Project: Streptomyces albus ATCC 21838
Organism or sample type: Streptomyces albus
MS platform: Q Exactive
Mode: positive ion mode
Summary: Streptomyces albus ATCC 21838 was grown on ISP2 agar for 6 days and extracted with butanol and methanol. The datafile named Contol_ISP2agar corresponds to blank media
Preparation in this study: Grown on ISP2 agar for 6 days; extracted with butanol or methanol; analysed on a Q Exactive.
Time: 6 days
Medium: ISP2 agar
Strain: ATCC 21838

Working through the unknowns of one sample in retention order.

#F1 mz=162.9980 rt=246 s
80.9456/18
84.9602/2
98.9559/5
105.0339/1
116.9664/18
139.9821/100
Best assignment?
Likely inorganic or metal-containing ion.

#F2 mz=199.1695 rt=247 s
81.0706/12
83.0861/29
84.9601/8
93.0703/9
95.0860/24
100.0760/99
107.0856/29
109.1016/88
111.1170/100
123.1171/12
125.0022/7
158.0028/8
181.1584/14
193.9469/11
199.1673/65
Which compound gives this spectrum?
Precursor loses H2O to 181.1584. Low-mass fragments fit 123.1171 C9H15+, 111.1170 C8H15+, 109.1016 C8H13+, 95.0860 C7H11+, 83.0861 C6H11+, 81.0706 C6H9+.

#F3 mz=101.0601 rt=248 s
83.0497/100 (C5H7O+)
83.0862/3
84.0892/4
89.0023/36
90.0012/10
98.0076/16
99.0064/3
101.0602/41 (C5H9O2+ (precursor))
What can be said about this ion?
Likely formula C5H8O2 ([M+H]+, ion C5H9O2+).
Structure candidates for C5H8O2 [M+H]+, most likely first: 14% Glutaraldehyde, O=CCCCC=O; 3% 3,3-Dimethylacrylic acid, CC(C)=CC(=O)O; 83% not listed

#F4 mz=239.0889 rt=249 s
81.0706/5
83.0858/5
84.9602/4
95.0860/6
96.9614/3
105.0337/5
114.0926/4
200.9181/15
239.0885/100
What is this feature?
Low-mass fragments fit 95.0860 C7H11+, 83.0858 C6H11+, 81.0706 C6H9+.

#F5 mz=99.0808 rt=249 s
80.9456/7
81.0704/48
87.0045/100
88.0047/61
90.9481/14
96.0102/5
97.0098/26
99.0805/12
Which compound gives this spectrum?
Tentative composition C6H11O+. May be an in-source fragment. Some main peaks are unassigned, so the spectrum may be mixed.

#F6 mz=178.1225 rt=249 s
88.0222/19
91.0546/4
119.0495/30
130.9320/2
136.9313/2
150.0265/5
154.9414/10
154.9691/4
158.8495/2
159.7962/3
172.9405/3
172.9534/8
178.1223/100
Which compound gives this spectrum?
Tentative composition C11H16NO+.

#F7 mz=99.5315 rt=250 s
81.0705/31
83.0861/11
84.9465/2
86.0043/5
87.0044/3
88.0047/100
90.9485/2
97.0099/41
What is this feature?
Not annotated.

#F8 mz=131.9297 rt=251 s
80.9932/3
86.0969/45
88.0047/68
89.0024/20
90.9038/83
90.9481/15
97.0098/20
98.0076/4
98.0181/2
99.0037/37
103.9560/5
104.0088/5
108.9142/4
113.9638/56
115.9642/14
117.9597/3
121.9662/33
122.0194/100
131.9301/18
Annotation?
Likely iron adduct ion: FeC2H3NCl+.

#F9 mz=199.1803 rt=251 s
81.0705/7 (C6H9+)
83.0863/10 (C6H11+)
97.1017/5 (C7H13+)
100.0761/62 (C5H10NO+)
100.8541/3
105.0338/38
106.9921/8
107.0864/4 (C8H11+)
109.1014/8 (C8H13+)
111.1170/70 (C8H15+)
116.0497/4
121.0286/8
121.0753/4
121.1012/7 (C9H13+)
125.0029/5
139.0868/7
158.0025/17
163.1486/6
193.9470/5
199.1820/100 (C11H23N2O+ (precursor))
What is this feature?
Tentative composition C11H23N2O+. Another ion of the same compound would help confirm this.

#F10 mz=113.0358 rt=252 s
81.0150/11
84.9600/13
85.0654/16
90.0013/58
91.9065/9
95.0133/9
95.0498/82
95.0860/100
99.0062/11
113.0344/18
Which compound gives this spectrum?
Unassigned.

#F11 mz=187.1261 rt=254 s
83.0861/23 (C6H11+)
84.9602/16
88.0221/100 (C3H6NS+)
90.9484/4
93.0927/3
101.0602/4
105.9350/13
109.1015/19 (C8H13+)
116.9519/17
117.9599/6
118.9683/4
119.9753/7
128.1182/4
128.9505/15
134.9626/3
135.9458/5
140.9967/4
141.9589/4
142.0685/5 (C7H12NS+)
159.0085/5
163.9084/6
163.9399/25
181.9511/6
187.1265/82 (C9H19N2S+ (precursor))
Best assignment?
Tentatively 3-cyclohexyl-1,1-dimethylthiourea, CN(C)C(=S)NC1CCCCC1 (C9H18N2S, [M+H]+).
Structure candidates for C9H18N2S [M+H]+, most likely first: 66% 3-cyclohexyl-1,1-dimethylthiourea, CN(C)C(=S)NC1CCCCC1; 34% not listed

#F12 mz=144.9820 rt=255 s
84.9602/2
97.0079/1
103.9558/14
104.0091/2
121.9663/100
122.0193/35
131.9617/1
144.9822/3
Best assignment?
Likely inorganic or metal-containing ion.

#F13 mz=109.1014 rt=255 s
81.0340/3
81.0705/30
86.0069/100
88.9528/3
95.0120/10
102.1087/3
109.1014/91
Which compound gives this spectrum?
Tentative composition C8H13+. This scan alone may not settle the call.

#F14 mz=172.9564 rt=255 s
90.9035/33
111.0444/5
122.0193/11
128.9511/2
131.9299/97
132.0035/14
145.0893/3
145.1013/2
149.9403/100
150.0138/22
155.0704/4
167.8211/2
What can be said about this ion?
Likely inorganic or metal-containing ion.

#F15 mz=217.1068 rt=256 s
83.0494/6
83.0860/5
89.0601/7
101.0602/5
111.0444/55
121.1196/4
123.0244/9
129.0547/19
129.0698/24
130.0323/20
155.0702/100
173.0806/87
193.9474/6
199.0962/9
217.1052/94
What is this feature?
Ranked ion formulas (unconfirmed): C10H17O5+ (80% of fragment height). The first would be C10H16O5 as [M+H]+. If C10H17O5+: fragments: 199.0962 C10H15O4+, 173.0806 C8H13O4+, 155.0702 C8H11O3+, 129.0547 C6H9O3+, 111.0444 C6H7O2+, 101.0602 C5H9O2+, 89.0601 C4H9O2+, 83.0860 C6H11+, 83.0494 C5H7O+.
